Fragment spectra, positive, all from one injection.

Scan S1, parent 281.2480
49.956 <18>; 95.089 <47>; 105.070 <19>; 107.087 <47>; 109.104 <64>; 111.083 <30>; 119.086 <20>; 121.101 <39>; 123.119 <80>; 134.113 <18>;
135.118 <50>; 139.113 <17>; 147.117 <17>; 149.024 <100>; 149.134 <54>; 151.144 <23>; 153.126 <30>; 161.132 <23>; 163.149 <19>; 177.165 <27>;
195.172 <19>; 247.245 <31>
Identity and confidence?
Ion formula C18H33O2+; adduct and structure open. Some main peaks are unassigned, so the spectrum may be mixed. Eluted at 10.7 min.

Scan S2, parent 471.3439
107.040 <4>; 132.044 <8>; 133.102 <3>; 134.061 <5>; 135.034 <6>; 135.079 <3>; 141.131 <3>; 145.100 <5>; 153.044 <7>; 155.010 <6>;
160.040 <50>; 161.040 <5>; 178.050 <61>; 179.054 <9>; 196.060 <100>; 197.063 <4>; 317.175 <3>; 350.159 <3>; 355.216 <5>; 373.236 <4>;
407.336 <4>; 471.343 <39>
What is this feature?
Best ion formula, uncertain: C30H47O4+. This scan alone may not settle the call. Some main peaks are unassigned, so the spectrum may be mixed. Eluted at 10.9 min.

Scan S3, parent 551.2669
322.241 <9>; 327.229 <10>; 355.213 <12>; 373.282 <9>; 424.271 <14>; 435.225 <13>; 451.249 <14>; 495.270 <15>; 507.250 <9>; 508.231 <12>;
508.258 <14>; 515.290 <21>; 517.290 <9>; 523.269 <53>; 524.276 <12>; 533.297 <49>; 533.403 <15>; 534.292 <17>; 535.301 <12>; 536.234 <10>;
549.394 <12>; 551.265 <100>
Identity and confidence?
Neutral losses: CO to 523.269, HCl to 515.290, HNCO to 508.258. Eluted at 10.9 min.

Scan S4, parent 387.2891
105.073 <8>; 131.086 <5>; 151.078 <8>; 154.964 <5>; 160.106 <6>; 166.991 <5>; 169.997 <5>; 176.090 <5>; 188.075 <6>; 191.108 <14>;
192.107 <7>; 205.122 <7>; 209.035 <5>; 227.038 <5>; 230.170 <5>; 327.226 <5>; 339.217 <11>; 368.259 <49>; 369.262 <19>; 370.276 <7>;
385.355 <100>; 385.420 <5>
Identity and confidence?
Best ion formula, uncertain: C25H39O3+. Some main peaks are unassigned, so the spectrum may be mixed. Eluted at 11.1 min.

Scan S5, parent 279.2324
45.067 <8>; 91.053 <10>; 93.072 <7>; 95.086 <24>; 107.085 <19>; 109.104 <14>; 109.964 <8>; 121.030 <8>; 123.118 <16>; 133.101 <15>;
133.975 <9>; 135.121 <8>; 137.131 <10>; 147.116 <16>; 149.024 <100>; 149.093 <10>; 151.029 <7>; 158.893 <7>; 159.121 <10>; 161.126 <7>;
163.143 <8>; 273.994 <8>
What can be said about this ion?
Ion formula C18H31O2+; adduct and structure open. This scan alone may not settle the call. Some main peaks are unassigned, so the spectrum may be mixed. Eluted at 11.2 min.

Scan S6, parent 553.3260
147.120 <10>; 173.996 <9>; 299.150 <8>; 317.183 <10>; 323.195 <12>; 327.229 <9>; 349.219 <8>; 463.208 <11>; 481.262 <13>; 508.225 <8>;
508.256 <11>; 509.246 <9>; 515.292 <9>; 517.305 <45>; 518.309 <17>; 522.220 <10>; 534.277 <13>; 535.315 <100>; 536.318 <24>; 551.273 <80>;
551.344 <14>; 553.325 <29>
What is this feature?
Neutral losses: H2O to 535.315, 2 H2O to 517.305. Eluted at 11.3 min.

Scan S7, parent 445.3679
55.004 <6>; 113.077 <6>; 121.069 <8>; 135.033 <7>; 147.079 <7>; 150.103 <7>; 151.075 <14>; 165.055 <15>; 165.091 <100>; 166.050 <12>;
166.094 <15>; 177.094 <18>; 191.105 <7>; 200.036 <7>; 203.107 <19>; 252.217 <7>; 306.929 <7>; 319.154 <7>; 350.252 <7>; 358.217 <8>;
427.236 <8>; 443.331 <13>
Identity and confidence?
Best ion formula, uncertain: C29H49O3+. (p = 0.87). Eluted at 11.3 min.
Assigned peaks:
  147.079 C10H11O+
  151.075 C9H11O2+
  165.055 C9H9O3+
  165.091 C10H13O2+
  191.105 C12H15O2+
  203.107 C13H15O2+

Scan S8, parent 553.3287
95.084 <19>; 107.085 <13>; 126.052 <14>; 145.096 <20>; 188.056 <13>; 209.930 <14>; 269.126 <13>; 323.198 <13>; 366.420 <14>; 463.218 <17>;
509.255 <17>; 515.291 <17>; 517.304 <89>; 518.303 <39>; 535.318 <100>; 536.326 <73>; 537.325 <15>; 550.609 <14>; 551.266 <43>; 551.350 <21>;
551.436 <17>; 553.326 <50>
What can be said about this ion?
Neutral losses: H2O to 535.318. By mass alone: 145.096 C6H13N2O2+. Eluted at 11.4 min.

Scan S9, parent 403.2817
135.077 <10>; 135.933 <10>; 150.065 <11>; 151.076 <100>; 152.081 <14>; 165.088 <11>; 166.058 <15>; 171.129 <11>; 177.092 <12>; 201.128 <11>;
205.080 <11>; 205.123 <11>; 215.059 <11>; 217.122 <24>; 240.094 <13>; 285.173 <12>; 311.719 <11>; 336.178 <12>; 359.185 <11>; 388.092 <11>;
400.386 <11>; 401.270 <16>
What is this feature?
Best ion formula, uncertain: C25H39O4+. This scan alone may not settle the call. Eluted at 11.4 min.

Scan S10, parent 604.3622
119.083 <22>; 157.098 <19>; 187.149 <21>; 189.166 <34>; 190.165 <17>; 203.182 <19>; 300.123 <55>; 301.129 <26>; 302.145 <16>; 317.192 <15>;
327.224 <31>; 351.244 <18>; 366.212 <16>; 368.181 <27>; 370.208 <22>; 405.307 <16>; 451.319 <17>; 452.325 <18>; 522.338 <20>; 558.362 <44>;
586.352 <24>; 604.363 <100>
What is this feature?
Neutral losses: H2O to 586.352, CH2O2 to 558.362. Eluted at 11.7 min.

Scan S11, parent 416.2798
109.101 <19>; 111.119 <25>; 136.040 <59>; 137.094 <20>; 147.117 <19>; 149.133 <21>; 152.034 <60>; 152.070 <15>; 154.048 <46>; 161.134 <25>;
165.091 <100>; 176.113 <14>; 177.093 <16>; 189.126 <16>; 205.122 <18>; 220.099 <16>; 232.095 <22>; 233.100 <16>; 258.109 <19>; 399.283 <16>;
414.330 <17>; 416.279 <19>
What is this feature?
Ion C25H38NO4+, likely [M+H]+ of C25H37NO4; structure open. This scan alone may not settle the call. (p = 0.88). Eluted at 11.8 min.
Assigned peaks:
  109.101 C8H13+
  136.040 C7H6NO2+
  147.117 C11H15+
  149.133 C11H17+
  152.034 C7H6NO3+
  152.070 C8H10NO2+
  154.048 C7H8NO3+
  161.134 C12H17+
  165.091 C10H13O2+
  177.093 C11H13O2+
  189.126 C13H17O+
  205.122 C13H17O2+
  220.099 C12H14NO3+
  232.095 C13H14NO3+
  416.279 precursor

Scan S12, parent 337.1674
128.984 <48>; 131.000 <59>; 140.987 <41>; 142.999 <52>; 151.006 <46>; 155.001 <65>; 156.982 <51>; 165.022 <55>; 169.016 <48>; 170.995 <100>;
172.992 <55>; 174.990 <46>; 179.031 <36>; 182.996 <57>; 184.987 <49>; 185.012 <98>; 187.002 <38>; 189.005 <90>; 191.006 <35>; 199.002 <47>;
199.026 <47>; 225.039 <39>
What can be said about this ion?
Likely metal adduct ion. (p = 0.62). Eluted at 11.9 min.

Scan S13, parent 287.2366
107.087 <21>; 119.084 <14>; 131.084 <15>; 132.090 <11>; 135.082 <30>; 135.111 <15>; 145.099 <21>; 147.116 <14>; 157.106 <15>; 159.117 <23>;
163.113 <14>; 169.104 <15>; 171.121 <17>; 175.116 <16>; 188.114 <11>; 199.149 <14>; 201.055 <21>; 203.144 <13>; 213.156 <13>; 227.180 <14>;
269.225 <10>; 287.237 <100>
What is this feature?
Ion formula C20H31O+; adduct and structure open. Eluted at 12.0 min.

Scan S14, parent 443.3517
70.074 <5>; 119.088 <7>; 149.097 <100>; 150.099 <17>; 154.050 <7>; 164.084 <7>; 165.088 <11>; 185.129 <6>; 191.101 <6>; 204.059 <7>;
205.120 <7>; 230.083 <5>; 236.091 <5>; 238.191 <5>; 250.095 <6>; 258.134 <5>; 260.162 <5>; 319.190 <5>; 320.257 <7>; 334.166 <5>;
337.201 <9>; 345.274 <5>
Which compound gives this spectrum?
Best ion formula, uncertain: C29H47O3+. (p = 0.86). Eluted at 12.1 min.
Ranked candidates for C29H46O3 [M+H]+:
  7-Oxocholesteryl acetate, CC(=O)OC1CCC2(C)C(=CC(=O)C3C2CCC2(C)C(C(C)CCCC(C)C)CCC32)C1 (0.47)
  something else (0.53)
Assigned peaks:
  119.088 C9H11+
  149.097 C10H13O+

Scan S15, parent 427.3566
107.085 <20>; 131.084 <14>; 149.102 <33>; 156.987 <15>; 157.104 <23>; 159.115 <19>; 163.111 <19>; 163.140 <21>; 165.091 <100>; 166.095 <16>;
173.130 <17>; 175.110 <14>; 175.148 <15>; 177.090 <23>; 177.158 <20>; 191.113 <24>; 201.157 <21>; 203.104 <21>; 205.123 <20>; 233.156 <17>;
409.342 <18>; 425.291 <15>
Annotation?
Best ion formula, uncertain: C29H47O2+. Some main peaks are unassigned, so the spectrum may be mixed. Eluted at 12.1 min.

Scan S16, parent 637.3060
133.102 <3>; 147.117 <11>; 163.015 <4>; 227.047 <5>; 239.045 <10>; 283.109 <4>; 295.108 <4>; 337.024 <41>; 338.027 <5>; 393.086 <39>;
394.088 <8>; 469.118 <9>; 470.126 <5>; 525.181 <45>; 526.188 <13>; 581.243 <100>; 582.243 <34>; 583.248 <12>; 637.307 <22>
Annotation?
Best ion formula, uncertain: C33H51O8P2+. (p = 0.58). Eluted at 12.3 min.
Assigned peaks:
  147.117 C11H15+
  393.086 C15H23O8P2+
  469.118 C21H27O8P2+
  525.181 C25H35O8P2+
  581.243 C29H43O8P2+
  637.307 precursor

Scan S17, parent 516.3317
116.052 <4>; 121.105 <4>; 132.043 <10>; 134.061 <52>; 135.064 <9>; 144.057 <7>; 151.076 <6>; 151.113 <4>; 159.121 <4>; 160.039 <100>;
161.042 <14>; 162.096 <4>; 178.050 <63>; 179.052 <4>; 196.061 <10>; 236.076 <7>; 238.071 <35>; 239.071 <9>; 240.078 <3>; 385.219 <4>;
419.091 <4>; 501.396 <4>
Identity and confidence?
Ranked ion formulas (unconfirmed): C27H50NO6S+, score 0.22. Eluted at 12.3 min.

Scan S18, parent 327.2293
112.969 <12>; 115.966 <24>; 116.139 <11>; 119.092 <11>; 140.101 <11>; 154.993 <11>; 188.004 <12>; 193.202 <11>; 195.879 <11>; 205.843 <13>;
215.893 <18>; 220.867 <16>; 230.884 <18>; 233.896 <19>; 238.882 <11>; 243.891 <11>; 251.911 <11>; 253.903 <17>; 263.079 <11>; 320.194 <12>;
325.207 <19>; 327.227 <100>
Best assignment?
Best ion formula, uncertain: C20H32NaO2+. This scan alone may not settle the call. Some main peaks are unassigned, so the spectrum may be mixed. Eluted at 12.3 min.

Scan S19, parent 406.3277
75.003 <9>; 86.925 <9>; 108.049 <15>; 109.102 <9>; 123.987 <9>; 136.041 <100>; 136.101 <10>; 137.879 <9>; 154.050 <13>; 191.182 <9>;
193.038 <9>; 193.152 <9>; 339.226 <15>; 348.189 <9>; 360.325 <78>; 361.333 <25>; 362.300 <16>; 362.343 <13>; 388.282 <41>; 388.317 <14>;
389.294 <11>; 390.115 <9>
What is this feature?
Neutral losses: H2O to 388.317, CH2O2 to 360.325. By mass alone: 109.102 C8H13+. Eluted at 12.6 min.

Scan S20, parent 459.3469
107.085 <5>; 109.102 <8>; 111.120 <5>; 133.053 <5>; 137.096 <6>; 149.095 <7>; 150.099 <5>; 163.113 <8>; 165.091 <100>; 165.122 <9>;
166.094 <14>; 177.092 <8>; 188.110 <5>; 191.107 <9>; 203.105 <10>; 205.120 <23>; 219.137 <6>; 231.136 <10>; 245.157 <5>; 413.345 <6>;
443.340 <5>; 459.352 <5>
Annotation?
Ion C29H47O4+, likely [M+H]+ of C29H46O4; structure open. Class: Prenol lipids. (p = 0.84). Eluted at 12.7 min.
Ranked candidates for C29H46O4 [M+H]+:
  CC(=CCCC(C)CCCC(C)CCCC1(C)CCc2c(C)c(O)c(C)c(C)c2O1)C(=O)O (in silico) (0.13)
  Cc1c(C)c2c(c(C=O)c1O)CCC(C)(C(=O)CCC(C)CCCC(C)CCCC(C)C)O2 (0.10)
  something else (0.77)
Assigned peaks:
  107.085 C8H11+
  109.102 C8H13+
  137.096 C9H13O+
  149.095 C10H13O+
  163.113 C11H15O+
  165.091 C10H13O2+
  177.092 C11H13O2+
  191.107 C12H15O2+
  203.105 C13H15O2+
  219.137 C14H19O2+
  245.157 C16H21O2+
  413.345 C28H45O2+
  459.352 precursor

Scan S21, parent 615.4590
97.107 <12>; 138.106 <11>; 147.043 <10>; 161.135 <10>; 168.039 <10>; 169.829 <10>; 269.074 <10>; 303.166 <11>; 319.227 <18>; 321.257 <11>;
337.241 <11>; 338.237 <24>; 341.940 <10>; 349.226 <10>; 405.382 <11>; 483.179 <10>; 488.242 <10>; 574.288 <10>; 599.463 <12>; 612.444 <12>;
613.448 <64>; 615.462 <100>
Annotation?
Best ion formula, uncertain: C36H64NaO6+. The call may need more than this one scan. Eluted at 12.8 min.

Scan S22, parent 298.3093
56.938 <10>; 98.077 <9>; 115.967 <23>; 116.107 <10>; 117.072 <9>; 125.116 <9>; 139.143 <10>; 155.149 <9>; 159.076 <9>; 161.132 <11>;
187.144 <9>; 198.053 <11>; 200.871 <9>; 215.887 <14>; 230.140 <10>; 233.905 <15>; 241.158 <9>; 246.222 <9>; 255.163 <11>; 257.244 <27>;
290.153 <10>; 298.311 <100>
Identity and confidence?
Best ion formula, uncertain: C19H40NO+. Some main peaks are unassigned, so the spectrum may be mixed. Eluted at 12.9 min.

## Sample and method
Organism or sample type: Homo sapiens
Instrument: maXis
Study design: MS/MS data were collected from human stool samples in a time course study.
Sample metadata: method: maXis instrument, MS/MS; material: stool
Dataset: Human Stool Study from Human Stool
Repository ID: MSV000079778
